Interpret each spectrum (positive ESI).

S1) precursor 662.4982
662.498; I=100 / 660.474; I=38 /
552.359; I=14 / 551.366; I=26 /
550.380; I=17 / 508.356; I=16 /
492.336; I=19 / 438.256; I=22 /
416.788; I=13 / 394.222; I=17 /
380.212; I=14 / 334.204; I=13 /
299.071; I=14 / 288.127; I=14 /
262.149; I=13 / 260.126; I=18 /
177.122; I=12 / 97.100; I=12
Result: Small ions: 97.100 C7H13+. No formula scored well. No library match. Observed at 10.8 min.

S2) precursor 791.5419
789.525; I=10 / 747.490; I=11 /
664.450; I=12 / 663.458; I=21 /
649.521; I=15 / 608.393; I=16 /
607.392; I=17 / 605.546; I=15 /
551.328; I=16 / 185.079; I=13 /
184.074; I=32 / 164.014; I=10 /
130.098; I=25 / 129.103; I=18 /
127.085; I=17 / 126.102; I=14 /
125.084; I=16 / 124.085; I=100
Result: No formula scored well. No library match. Observed at 13.0 min.

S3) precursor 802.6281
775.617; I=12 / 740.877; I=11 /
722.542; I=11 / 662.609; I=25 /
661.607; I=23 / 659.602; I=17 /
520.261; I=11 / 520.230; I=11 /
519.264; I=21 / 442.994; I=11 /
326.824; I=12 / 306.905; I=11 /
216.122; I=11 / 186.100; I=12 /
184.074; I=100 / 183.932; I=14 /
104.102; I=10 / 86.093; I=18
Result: Ion formula probably C45H89NO8P+. Observed at 13.3 min.
Peak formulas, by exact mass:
775.617 C44H88O8P+ (HCN lost)
722.542 C42H77NO6P+ (C3H12O2 lost)
662.609 C42H80NO4+ (C3H9O4P lost)
661.607 C43H81O4+ (C2H8NO4P lost)
216.122 C10H18NO4+

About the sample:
Study organism: Homo sapiens
Instrument: maXis
Preparation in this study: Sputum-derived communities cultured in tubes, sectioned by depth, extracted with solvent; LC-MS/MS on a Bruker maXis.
Treatment: untreated
Material: sputum culture section
Title: 3D WinCF Tubes
Tags: cystic fibrosis
